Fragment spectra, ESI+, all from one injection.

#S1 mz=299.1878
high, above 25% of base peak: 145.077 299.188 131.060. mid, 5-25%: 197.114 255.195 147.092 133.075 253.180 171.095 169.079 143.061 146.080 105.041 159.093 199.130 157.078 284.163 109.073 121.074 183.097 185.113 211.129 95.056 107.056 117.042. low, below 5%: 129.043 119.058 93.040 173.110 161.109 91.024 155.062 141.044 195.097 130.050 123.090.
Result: Fragments with one fitting formula: 133.075 C8H9N2+, 131.060 C8H7N2+. Tentative formulas, best first: C17H23N4O+, score 0.18. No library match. Observed at 264 s.

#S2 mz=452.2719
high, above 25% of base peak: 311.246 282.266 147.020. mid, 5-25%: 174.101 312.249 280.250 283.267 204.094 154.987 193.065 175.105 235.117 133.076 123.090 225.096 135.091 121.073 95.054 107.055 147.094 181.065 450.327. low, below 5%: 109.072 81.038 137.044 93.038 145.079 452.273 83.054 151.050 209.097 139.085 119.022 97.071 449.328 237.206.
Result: Fragments with one fitting formula: 135.091 C8H11N2+, 133.076 C8H9N2+. No confident formula. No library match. Observed at 282 s.

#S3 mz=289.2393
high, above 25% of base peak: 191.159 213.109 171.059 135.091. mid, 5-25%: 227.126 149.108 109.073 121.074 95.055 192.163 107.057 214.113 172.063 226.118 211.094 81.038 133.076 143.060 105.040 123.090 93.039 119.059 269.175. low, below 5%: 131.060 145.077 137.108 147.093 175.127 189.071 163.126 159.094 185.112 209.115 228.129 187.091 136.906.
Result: Fragments with one fitting formula: 135.091 C8H11N2+, 133.076 C8H9N2+. No confident formula. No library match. Observed at 297 s.

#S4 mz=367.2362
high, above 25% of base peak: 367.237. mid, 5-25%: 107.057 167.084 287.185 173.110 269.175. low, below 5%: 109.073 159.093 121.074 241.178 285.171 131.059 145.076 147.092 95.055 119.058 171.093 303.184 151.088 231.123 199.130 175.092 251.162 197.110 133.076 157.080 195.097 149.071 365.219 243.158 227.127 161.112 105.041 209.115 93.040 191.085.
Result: Fragments with one fitting formula: 145.076 C9H9N2+, 133.076 C8H9N2+. No confident formula. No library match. Observed at 254 s.

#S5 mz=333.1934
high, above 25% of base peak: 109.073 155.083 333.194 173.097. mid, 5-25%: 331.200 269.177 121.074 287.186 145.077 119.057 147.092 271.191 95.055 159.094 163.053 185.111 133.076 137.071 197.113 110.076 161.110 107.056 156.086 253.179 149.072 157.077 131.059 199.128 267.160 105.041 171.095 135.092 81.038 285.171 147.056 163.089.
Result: Precursor loses CH2O2 + H2O to 269.177. Fragments with one fitting formula: 147.092 C9H11N2+, 135.092 C8H11N2+, 133.076 C8H9N2+. No confident formula. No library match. Observed at 259 s.

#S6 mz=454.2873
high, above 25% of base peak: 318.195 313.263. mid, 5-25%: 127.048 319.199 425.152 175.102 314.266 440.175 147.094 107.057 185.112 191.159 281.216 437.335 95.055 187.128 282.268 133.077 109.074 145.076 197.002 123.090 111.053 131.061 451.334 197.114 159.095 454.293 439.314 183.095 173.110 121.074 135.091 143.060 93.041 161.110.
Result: Fragments with one fitting formula: 145.076 C9H9N2+, 143.060 C9H7N2+, 135.091 C8H11N2+. No confident formula. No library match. Observed at 295 s.

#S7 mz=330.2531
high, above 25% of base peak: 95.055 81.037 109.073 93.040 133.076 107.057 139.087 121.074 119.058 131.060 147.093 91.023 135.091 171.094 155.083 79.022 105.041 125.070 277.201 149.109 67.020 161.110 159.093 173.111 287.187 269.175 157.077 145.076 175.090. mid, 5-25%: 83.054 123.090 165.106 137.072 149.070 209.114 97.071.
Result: Fragments with one fitting formula: 145.076 C9H9N2+, 139.087 C7H11N2O+, 135.091 C8H11N2+, 133.076 C8H9N2+, 131.060 C8H7N2+. No confident formula. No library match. Observed at 276 s.

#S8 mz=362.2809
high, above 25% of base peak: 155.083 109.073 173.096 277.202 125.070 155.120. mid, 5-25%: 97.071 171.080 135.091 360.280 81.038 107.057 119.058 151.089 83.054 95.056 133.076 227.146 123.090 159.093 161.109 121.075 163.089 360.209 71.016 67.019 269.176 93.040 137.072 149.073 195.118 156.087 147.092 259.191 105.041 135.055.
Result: Fragments with one fitting formula: 135.091 C8H11N2+, 133.076 C8H9N2+. No confident formula. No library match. Observed at 255 s.

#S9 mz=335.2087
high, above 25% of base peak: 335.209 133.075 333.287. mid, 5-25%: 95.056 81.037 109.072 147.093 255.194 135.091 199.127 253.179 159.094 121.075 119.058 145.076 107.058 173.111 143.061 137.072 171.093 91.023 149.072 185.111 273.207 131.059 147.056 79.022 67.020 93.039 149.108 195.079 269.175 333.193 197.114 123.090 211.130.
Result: Fragments with one fitting formula: 149.108 C9H13N2+, 145.076 C9H9N2+, 143.061 C9H7N2+, 133.075 C8H9N2+. No confident formula. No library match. Observed at 280 s.

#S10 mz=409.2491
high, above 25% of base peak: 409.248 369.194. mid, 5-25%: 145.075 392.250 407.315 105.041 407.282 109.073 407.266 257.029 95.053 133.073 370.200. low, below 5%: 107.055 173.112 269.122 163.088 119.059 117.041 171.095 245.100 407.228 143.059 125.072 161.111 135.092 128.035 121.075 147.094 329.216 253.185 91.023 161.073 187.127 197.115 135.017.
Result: Best ion formula, uncertain: C25H33N2O3+. Observed at 257 s.

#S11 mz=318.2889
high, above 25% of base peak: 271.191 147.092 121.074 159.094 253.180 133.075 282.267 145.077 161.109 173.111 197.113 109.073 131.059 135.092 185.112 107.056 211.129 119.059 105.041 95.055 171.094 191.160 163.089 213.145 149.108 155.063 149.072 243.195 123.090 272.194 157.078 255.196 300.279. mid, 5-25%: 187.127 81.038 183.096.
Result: Precursor loses H2O to 300.279, 2 H2O to 282.267. Fragments with one fitting formula: 149.108 C9H13N2+, 135.092 C8H11N2+. No confident formula. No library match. Observed at 284 s.

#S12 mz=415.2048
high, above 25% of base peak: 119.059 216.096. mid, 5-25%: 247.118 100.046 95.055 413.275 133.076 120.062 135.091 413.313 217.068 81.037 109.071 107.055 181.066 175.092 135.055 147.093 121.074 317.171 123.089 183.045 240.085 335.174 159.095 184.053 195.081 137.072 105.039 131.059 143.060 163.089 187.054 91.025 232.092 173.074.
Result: Fragments with one fitting formula: 143.060 C9H7N2+, 135.091 C8H11N2+, 133.076 C8H9N2+. No confident formula. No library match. Observed at 275 s.

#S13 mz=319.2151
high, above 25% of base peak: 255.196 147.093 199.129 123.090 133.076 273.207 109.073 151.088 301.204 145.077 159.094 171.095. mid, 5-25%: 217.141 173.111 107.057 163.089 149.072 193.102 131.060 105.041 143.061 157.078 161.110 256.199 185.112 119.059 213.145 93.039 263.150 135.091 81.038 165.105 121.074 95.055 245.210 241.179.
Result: Precursor loses H2O to 301.204. Fragments with one fitting formula: 135.091 C8H11N2+, 133.076 C8H9N2+, 131.060 C8H7N2+. No confident formula. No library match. Observed at 255 s.

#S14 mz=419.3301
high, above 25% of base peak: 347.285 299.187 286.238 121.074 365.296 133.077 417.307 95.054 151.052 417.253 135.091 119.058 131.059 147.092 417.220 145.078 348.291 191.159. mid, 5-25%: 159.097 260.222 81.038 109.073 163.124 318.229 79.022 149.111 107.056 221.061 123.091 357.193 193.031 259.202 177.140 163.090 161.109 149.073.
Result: Precursor loses 3 H2O to 365.296. Fragments with one fitting formula: 147.092 C9H11N2+. No confident formula. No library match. Observed at 261 s.

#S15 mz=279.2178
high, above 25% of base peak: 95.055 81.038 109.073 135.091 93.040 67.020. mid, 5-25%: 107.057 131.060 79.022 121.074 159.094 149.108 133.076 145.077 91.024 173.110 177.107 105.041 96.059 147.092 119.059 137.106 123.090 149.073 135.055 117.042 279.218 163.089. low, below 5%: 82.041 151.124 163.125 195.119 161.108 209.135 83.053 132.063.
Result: Fragments with one fitting formula: 147.092 C9H11N2+, 135.091 C8H11N2+, 133.076 C8H9N2+. No confident formula. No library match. Observed at 298 s.

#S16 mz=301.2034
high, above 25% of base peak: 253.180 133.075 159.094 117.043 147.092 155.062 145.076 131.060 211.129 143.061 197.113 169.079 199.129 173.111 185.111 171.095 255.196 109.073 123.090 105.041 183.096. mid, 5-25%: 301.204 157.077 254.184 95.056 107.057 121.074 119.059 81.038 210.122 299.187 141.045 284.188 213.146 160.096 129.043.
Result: Fragments with one fitting formula: 145.076 C9H9N2+, 133.075 C8H9N2+, 131.060 C8H7N2+. No confident formula. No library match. Observed at 267 s.

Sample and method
Sample origin: Asterophora lycoperdoides
Acquired on: impact HD
Study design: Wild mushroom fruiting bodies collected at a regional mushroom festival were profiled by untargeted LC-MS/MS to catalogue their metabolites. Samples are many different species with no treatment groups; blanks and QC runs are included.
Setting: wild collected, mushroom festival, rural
Material: mushroom fruiting body tissue
Extract: methanol
Project: Mount Pisgah Mushrooms 2019 Samples
